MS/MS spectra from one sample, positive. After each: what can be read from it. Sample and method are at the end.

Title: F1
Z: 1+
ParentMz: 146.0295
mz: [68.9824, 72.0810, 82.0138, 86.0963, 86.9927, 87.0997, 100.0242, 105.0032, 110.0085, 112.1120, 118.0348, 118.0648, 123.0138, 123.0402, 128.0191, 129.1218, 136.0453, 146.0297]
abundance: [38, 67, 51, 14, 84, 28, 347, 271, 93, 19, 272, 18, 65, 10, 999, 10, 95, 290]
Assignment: Likely magnesium adduct ion: MgC3H8NO4+. Eluted at 14 s.

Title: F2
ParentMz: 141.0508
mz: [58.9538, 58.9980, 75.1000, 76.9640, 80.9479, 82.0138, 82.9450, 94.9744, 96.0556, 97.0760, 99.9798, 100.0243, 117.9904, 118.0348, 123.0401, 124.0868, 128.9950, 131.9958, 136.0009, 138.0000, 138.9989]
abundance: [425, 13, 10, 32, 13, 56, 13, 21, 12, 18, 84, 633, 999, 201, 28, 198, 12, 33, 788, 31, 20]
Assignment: Likely magnesium adduct ion: MgC4H9N2O2+. A better scan would help confirm this. Eluted at 15 s.

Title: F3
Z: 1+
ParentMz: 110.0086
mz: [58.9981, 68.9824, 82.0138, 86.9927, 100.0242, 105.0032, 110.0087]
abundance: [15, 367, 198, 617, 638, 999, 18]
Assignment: Likely magnesium adduct ion: MgC3H4NO2+. Eluted at 15 s.

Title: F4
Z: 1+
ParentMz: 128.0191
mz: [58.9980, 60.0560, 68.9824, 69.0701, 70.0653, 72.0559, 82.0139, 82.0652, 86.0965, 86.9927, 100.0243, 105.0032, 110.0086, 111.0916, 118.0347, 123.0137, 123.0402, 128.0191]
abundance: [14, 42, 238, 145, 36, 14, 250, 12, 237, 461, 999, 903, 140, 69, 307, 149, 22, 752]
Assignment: Likely magnesium adduct ion: MgC3H6NO3+. Eluted at 15 s.

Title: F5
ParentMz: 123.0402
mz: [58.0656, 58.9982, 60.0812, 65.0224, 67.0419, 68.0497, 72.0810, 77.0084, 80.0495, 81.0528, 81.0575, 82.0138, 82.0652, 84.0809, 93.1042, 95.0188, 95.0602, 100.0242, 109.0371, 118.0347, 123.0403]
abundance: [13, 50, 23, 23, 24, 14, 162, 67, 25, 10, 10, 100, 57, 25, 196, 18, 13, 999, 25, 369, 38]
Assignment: Likely magnesium adduct ion: MgC4H7N2O+. Eluted at 15 s.

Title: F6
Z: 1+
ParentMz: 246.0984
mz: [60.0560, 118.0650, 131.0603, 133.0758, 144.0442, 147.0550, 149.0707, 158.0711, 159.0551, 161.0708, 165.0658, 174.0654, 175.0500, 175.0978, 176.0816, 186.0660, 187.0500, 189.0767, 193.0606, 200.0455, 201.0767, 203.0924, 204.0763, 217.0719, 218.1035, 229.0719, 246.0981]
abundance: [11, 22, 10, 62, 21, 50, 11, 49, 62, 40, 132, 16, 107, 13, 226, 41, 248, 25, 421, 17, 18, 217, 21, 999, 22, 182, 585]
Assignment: Tentatively N=C1NC(=O)C(=C2CCNC(=O)c3[nH]ccc32)N1 (C11H11N5O2, [M+H]+). Eluted at 16 s.
Peak assignments: m/z 133.0758 C8H9N2+ | m/z 147.0550 C8H7N2O+ | m/z 158.0711 C9H8N3+ | m/z 159.0551 C9H7N2O+ | m/z 161.0708 C9H9N2O+ | m/z 165.0658 C8H9N2O2+ | m/z 175.0500 C9H7N2O2+ | m/z 176.0816 C9H10N3O+ | m/z 186.0660 C10H8N3O+ | m/z 187.0500 C10H7N2O2+ | m/z 203.0924 C10H11N4O+ | m/z 217.0719 C10H9N4O2+ | m/z 229.0719 C11H9N4O2+ | m/z 246.0981 precursor
Chance of each structure for C11H11N5O2 [M+H]+: N=C1NC(=O)C(=C2CCNC(=O)c3[nH]ccc32)N1: 59% | NC1=NC(=C2CNC(=O)c3[nH]ccc3C2)C(=O)N1: 6% | something else: 35%

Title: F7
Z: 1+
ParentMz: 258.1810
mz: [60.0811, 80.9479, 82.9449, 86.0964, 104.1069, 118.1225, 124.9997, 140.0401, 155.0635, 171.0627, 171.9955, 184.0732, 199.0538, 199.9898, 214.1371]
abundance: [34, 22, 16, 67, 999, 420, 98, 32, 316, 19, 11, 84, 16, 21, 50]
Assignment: Best ion formula, uncertain: C12H24N3O3+. Another ion of the same compound would help confirm this. Eluted at 18 s.
Peak assignments: m/z 86.0964 C5H12N+ | m/z 104.1069 C5H14NO+ | m/z 118.1225 C6H16NO+

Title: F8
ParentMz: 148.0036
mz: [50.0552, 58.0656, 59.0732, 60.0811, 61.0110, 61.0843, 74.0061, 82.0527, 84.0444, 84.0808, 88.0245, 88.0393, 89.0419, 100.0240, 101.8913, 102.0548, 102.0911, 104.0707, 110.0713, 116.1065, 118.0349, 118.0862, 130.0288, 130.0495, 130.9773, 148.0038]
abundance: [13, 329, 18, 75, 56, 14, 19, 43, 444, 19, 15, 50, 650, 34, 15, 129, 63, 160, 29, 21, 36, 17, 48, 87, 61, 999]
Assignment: The ion is C2H7NNaO3S+. Another ion of the same compound would help confirm this. Eluted at 19 s.

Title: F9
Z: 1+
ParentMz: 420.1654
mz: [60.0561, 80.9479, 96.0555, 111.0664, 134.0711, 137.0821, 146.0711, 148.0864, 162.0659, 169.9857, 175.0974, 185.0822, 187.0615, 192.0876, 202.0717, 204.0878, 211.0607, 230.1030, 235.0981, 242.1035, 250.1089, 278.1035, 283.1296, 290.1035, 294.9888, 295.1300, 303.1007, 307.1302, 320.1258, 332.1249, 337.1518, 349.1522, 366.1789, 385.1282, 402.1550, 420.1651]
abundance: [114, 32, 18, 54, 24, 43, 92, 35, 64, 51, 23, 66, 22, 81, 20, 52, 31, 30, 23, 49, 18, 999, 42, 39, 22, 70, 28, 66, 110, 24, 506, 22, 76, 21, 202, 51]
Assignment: Best ion formula, uncertain: C17H23ClN9O2+. Eluted at 20 s.
Peak assignments: m/z 111.0664 C4H7N4+ | m/z 137.0821 C6H9N4+ | m/z 146.0711 C8H8N3+ | m/z 162.0659 C8H8N3O+ | m/z 185.0822 C10H9N4+ | m/z 192.0876 C8H10N5O+ | m/z 204.0878 C9H10N5O+ | m/z 242.1035 C12H12N5O+ | m/z 278.1035 C15H12N5O+ | m/z 283.1296 C14H15N6O+ | m/z 295.1300 C15H15N6O+ | m/z 307.1302 C16H15N6O+ | m/z 320.1258 C13H17ClN8+• | m/z 337.1518 C16H17N8O+ | m/z 366.1789 C17H20N9O+ | m/z 402.1550 C17H21ClN9O+ | m/z 420.1651 precursor
Chance of each structure for C17H22ClN9O2 [M+H]+: Palau'amine, NCC1C2CN3C(=O)c4cccn4C4N=C(N)NC43C2C2(N=C(N)NC2O)C1Cl: 8% | styloguanidine, N=C1NC(O)C2(N1)C(Cl)C(CN)C1CN3C(=O)c4[nH]ccc4C4NC(=N)NC43C12: 3% | something else: 89%

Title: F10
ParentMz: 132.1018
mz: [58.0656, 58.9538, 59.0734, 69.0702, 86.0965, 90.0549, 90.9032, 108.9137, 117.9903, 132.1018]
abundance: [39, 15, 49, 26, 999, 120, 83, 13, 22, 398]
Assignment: [M+H]+ of C6H13NO2; a weak lead is Leucine, CC(C)CC(N)C(=O)O or something close to it. Eluted at 23 s.
Peak assignments: m/z 86.0965 C5H12N+ | m/z 90.0549 C3H8NO2+ | m/z 132.1018 precursor
Chance of each structure for C6H13NO2 [M+H]+: Leucine, CC(C)CC(N)C(=O)O: 54% | Isoleucine, CCC(C)C(N)C(=O)O: 6% | something else: 40%

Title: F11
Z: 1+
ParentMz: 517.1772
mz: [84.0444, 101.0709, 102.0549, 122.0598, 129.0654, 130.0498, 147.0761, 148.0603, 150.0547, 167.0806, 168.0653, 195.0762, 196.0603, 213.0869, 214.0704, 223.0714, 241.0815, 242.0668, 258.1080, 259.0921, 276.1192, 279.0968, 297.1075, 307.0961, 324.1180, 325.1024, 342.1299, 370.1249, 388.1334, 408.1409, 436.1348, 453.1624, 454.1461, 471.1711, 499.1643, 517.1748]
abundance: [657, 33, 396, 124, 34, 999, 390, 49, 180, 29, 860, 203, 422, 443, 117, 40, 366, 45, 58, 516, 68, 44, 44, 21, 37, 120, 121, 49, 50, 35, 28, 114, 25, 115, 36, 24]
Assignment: Best ion formula, uncertain: C20H29N4O12+. Eluted at 25 s.
Peak assignments: m/z 84.0444 C4H6NO+ | m/z 102.0549 C4H8NO2+ | m/z 122.0598 C7H8NO+ | m/z 130.0498 C5H8NO3+ | m/z 147.0761 C5H11N2O3+ | m/z 148.0603 C5H10NO4+ | m/z 150.0547 C8H8NO2+ | m/z 168.0653 C8H10NO3+ | m/z 195.0762 C9H11N2O3+ | m/z 196.0603 C9H10NO4+ | m/z 213.0869 C9H13N2O4+ | m/z 214.0704 C9H12NO5+ | m/z 241.0815 C10H13N2O5+ | m/z 258.1080 C10H16N3O5+ | m/z 259.0921 C10H15N2O6+ | m/z 276.1192 C10H18N3O6+ | m/z 279.0968 C13H15N2O5+ | m/z 297.1075 C13H17N2O6+ | m/z 325.1024 C14H17N2O7+ | m/z 342.1299 C14H20N3O7+ | m/z 370.1249 C15H20N3O8+ | m/z 453.1624 C19H25N4O9+ | m/z 471.1711 C19H27N4O10+ | m/z 517.1748 precursor

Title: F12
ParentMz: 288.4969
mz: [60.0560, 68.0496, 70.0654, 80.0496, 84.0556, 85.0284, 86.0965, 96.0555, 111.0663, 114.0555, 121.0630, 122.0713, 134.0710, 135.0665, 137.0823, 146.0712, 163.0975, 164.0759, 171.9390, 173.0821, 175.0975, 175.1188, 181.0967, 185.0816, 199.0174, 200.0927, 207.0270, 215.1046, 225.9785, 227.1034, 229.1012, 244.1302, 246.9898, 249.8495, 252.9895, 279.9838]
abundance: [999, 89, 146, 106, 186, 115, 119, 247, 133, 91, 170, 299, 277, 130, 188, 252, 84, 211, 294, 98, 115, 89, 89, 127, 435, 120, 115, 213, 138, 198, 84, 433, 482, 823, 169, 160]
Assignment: Small ions: 86.0965 C5H12N+, 85.0284 C4H5O2+, 84.0556 C3H6N3+, 80.0496 C5H6N+, 70.0654 C4H8N+, 68.0496 C4H6N+. Eluted at 27 s.

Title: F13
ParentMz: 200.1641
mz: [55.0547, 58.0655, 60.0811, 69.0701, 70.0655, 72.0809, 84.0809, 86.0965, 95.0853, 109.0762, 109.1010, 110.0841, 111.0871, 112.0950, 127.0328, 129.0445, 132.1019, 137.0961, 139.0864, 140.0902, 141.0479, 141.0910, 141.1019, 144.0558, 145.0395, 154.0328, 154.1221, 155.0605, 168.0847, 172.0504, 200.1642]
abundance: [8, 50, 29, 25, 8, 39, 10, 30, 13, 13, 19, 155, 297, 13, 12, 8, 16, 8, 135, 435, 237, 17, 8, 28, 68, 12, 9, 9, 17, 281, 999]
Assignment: Small ions: 86.0965 C5H12N+, 72.0809 C4H10N+, 69.0701 C5H9+, 60.0811 C3H10N+, 58.0655 C3H8N+. Eluted at 28 s.

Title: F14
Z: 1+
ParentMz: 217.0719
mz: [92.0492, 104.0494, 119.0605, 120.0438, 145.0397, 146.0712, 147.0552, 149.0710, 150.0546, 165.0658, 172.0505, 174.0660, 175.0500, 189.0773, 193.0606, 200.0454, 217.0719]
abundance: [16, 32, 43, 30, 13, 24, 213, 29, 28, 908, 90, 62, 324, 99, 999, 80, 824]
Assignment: Best ion formula, uncertain: C10H9N4O2+. Eluted at 29 s.

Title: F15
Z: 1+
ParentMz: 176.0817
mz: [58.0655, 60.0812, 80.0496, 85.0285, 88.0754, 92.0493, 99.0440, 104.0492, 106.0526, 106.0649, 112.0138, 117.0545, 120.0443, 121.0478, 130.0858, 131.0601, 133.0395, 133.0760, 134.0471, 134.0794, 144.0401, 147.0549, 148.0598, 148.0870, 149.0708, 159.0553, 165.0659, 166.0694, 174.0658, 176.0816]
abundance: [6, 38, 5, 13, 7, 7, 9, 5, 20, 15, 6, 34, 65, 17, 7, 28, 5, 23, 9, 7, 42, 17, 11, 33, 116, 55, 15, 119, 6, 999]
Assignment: The ion is C9H10N3O+. Eluted at 30 s.
Peak assignments: m/z 80.0496 C5H6N+ | m/z 92.0493 C6H6N+ | m/z 104.0492 C7H6N+ | m/z 106.0526 C6H6N2+• | m/z 106.0649 C7H8N+ | m/z 120.0443 C7H6NO+ | m/z 131.0601 C8H7N2+ | m/z 133.0395 C7H5N2O+ | m/z 133.0760 C8H9N2+ | m/z 147.0549 C8H7N2O+ | m/z 148.0870 C8H10N3+ | m/z 149.0708 C8H9N2O+ | m/z 159.0553 C9H7N2O+ | m/z 176.0816 precursor

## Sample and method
Source given for the study: environmental samples
Instrument: Q Exactive
Sample: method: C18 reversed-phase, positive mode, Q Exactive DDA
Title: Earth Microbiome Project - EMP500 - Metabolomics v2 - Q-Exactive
